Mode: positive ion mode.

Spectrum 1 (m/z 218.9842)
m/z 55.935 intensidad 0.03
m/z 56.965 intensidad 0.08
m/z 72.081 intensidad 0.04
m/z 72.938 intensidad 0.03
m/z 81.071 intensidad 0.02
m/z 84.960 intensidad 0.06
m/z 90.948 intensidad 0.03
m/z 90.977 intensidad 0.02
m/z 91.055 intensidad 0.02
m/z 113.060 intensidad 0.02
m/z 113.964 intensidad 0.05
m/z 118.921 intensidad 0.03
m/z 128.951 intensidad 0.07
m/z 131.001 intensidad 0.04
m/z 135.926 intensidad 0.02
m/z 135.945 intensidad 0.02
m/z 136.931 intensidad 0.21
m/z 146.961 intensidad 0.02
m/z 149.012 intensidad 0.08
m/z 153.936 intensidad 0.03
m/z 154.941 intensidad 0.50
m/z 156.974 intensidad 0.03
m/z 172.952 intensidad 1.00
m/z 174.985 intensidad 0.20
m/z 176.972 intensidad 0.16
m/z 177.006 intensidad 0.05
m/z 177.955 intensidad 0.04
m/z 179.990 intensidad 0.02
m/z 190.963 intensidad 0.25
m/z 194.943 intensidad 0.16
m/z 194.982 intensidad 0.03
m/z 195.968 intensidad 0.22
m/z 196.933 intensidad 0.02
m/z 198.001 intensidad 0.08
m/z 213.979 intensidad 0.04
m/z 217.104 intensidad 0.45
Likely inorganic or metal-containing ion. Confidence 0.80. Retention time: 6.3 min.

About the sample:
Sample origin: Mus musculus
Instrument: Q Exactive Plus
Material: oesophagus
Time: 17 days after infection
Treatment: infected, carnitine
Strain: C3H/HeJ
Method: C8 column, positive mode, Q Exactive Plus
Health: acute Chagas disease
Study: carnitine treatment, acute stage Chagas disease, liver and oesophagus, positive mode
